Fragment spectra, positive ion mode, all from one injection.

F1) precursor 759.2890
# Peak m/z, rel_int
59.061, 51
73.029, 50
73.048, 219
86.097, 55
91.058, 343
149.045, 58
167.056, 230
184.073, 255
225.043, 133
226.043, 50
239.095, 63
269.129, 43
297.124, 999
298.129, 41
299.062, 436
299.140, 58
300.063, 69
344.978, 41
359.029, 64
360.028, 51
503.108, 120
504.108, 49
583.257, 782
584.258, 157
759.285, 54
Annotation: Precursor loses C6H8O6 to 583.257. Small ions: 86.097 C5H12N+, 73.029 C3H5O2+, 59.061 C2H7N2+. Retention time: 1.8 min.

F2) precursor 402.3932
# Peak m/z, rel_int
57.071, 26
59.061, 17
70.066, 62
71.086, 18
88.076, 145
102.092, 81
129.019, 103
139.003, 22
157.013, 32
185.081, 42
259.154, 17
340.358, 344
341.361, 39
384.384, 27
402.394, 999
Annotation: Ranked ion formulas (unconfirmed): C24H52NO3+, score 0.86. The first would be C24H51NO3 as [M+H]+. Assuming C24H52NO3+: assigned ions: 384.384 C24H50NO2+, 340.358 C22H46NO+, 102.092 C5H12NO+, 88.076 C4H10NO+, 71.086 C5H11+, 70.066 C4H8N+, 57.071 C4H9+. Retention time: 5.0 min.

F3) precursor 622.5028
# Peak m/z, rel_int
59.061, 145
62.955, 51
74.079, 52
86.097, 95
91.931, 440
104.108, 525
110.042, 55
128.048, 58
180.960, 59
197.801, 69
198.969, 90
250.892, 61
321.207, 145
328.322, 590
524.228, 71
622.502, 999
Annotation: Small ions: 104.108 C5H14NO+, 86.097 C5H12N+, 59.061 C2H7N2+. Commonly read as 104.108 (choline), 86.097 (leucine or isoleucine immonium), though other structures fit. Retention time: 5.2 min.

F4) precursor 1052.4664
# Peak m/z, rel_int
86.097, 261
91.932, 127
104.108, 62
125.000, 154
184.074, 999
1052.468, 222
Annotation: Small ions: 104.108 C5H14NO+, 86.097 C5H12N+. Retention time: 10.5 min.

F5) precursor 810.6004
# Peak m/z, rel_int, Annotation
59.061, 47, 
86.097, 244, C5H12N+
87.056, 43, 
91.932, 43, 
104.107, 42, C5H14NO+
125.001, 103, C2H6O4P+
129.103, 106, 
130.160, 174, C8H20N+
184.073, 999, C5H15NO4P+
185.077, 111, 
186.078, 43, 
Annotation: Likely formula C46H84NO8P ([M+H]+, ion C46H85NO8P+). Class: Glycerophospholipids. Estimated probability 0.90. Retention time: 11.4 min.

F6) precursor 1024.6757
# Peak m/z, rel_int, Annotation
86.097, 147, C5H12N+
146.982, 116, 
184.074, 292, 
252.269, 63, C17H34N+
264.269, 999, C18H34N+
265.271, 106, 
282.279, 102, C18H36NO+
520.510, 421, 
521.509, 44, 
1006.661, 165, 
Annotation: Likely formula C52H97NO18 ([M+H]+, ion C52H98NO18+). Class: Sphingolipids. Estimated probability 0.98. Retention time: 12.0 min.
Chance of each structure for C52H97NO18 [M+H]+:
  CCCCCCCCCCCCCC=CC(O)C(COC1OC(CO)C(OC2OC(CO)C(OC3OC(CO)C(O)C(O)C3O)C(O)C2O)C(O)C1O)NC(=O)CCCCCCCCCCCCCCC: 0.30
  iGb3Cer d18:1/16:0, CCCCCCCCCCCCCC=CC(O)C(COC1OC(CO)C(OC2OC(CO)C(O)C(OC3OC(CO)C(O)C(O)C3O)C2O)C(O)C1O)NC(=O)CCCCCCCCCCCCCCC: 0.16
  CCCCCCCCCCCCCC=CC(O)C(COC1OC(COC2OC(COC3OC(CO)C(O)C(O)C3O)C(O)C(O)C2O)C(O)C(O)C1O)NC(=O)CCCCCCCCCCCCCCC: 0.07
  none of these: 0.47

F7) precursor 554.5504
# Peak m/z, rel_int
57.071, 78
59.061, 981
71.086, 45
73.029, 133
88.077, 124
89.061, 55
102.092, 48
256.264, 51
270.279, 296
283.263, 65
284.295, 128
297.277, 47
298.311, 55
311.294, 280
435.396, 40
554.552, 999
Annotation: Small ions: 89.061 C4H9O2+, 88.077 C4H10NO+, 73.029 C3H5O2+, 59.061 C2H7N2+, 57.071 C4H9+. Retention time: 13.6 min.

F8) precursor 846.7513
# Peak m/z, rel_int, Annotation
59.061, 999, 
67.055, 482, C5H7+
69.071, 389, C5H9+
71.086, 344, C5H11+
79.055, 145, C6H7+
81.071, 635, C6H9+
83.086, 319, C6H11+
85.102, 246, C6H13+
91.930, 186, 
93.070, 246, C7H9+
95.086, 768, C7H11+
97.102, 191, C7H13+
107.086, 199, C8H11+
109.102, 329, C8H13+
121.102, 205, C9H13+
123.117, 178, C9H15+
135.117, 157, C10H15+
184.074, 120, 
261.221, 104, C18H29O+
313.274, 111, C19H37O3+
547.475, 279, C35H63O4+
549.488, 540, C35H65O4+
551.504, 385, C35H67O4+
573.489, 620, C37H65O4+
574.490, 208, 
575.505, 337, C37H67O4+
577.519, 198, C37H69O4+
601.517, 127, C39H69O4+
Annotation: Composition C53H100NO6+; not identified further. Class: Glycerolipids. Estimated probability 1.00. Retention time: 16.4 min.

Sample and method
Organism: Homo sapiens
Mass spectrometer: Q-Exactive
Preparation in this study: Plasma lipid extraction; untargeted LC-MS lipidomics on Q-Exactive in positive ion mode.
Method: positive mode LC-MS, Q-Exactive
Material: plasma
Clinical group: early-stage lung cancer
Dataset: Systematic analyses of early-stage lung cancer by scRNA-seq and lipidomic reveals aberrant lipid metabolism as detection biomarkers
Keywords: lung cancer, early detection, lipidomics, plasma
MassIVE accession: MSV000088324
